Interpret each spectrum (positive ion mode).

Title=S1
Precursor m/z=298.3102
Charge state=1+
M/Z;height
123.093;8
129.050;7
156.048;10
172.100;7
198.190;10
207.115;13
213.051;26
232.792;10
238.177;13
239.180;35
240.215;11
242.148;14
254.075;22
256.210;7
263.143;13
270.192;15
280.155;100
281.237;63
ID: Best ion formula, uncertain: C19H40NO+. It comes off at 716 s.

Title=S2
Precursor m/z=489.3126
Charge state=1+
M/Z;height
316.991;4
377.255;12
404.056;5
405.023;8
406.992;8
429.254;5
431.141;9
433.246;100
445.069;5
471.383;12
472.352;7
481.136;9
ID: The ion is C29H46O4P+. A better scan would help confirm this. Much of the strong signal is not assigned to this ion. It comes off at 779 s.

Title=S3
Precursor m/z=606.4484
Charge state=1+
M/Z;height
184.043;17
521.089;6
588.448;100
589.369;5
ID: The ion is C32H65NO7P+. A better scan would help confirm this. Much of the strong signal is not assigned to this ion. It comes off at 813 s.

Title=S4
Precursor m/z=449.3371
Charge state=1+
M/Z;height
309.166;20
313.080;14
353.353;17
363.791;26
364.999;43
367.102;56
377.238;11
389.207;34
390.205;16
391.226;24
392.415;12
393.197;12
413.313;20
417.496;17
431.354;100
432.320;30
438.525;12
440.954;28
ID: Best ion formula, uncertain: C26H45N2O4+. A better scan would help confirm this. Much of the strong signal is not assigned to this ion. It comes off at 825 s.

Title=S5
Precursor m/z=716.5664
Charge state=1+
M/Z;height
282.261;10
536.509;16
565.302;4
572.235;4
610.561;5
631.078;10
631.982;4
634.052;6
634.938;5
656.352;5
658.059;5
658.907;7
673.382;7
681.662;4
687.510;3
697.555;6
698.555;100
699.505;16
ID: Probably HexCer 34:1;O3, C40H77NO9, as [M+H]+. It comes off at 835 s.
Peak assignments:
  698.555 = C40H76NO8+ loss of H2O

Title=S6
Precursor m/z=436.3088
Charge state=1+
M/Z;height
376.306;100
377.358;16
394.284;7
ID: Ranked ion formulas (unconfirmed): C22H46NO5S+ (score 0.33, explains 46%). It comes off at 845 s.

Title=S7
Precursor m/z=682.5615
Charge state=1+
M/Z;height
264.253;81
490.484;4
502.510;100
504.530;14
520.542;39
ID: Reads as inorganic or metal-containing ion. It comes off at 858 s.

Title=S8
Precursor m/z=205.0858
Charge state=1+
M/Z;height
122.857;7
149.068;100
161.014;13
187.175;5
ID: Best ion formula, uncertain: C12H13O3+. A better scan would help confirm this. Much of the strong signal is not assigned to this ion. It comes off at 889 s.

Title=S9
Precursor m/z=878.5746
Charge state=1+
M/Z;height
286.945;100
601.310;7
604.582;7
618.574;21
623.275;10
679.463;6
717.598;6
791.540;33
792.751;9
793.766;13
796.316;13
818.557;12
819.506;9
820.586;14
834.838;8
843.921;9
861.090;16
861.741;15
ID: Best ion formula, uncertain: C45H85NO13P+. It comes off at 933 s.
Peak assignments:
  818.557 = C43H81NO11P+ loss of C2H4O2
  604.582 = C43H74N+

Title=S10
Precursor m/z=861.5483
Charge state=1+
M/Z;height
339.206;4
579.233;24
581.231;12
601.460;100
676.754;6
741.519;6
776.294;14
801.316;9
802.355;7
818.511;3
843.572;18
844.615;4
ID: Probably PI 36:3, C45H81O13P, as [M+H]+. A better scan would help confirm this. It comes off at 935 s.
Peak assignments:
  601.460 = C34H66O6P+

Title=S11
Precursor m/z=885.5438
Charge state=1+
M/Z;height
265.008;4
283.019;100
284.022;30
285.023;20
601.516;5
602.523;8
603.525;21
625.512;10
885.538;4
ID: Best ion formula, uncertain: C47H82O13P+. It comes off at 938 s.

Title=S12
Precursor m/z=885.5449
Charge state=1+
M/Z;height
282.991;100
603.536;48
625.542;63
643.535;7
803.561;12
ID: Best ion formula, uncertain: C45H83NaO13P+. A better scan would help confirm this. It comes off at 1026 s.
Peak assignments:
  803.561 = C45H80NaO10+ loss of H3O3P
  603.536 = C39H71O4+

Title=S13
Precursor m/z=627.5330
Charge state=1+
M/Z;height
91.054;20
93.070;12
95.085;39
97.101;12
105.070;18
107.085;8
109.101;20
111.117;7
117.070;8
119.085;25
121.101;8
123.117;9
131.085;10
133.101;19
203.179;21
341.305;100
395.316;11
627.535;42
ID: Best ion formula, uncertain: C41H71O4+. It comes off at 1045 s.
Peak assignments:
  627.535 = C41H71O4+ precursor
  395.316 = C24H43O4+
  341.305 = C21H41O3+
  203.179 = C15H23+
  133.101 = C10H13+
  131.085 = C10H11+
  123.117 = C9H15+
  121.101 = C9H13+
  119.085 = C9H11+
  117.070 = C9H9+
  111.117 = C8H15+
  109.101 = C8H13+
  107.085 = C8H11+
  105.070 = C8H9+
  97.101 = C7H13+
  95.085 = C7H11+
  93.070 = C7H9+
  91.054 = C7H7+

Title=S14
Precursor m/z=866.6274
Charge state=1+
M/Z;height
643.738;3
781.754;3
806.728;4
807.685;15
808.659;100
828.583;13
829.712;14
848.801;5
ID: Best ion formula, uncertain: C46H90NO11S+. The selected precursor is its M+2 isotope peak. It comes off at 1048 s.

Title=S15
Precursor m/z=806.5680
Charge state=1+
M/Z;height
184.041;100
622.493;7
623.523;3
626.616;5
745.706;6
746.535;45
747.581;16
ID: Best ion formula, uncertain: C46H81NO8P+. A better scan would help confirm this. It comes off at 1094 s.

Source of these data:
Organism: Homo sapiens
Acquired on: LTQ Velos ETD
Sample: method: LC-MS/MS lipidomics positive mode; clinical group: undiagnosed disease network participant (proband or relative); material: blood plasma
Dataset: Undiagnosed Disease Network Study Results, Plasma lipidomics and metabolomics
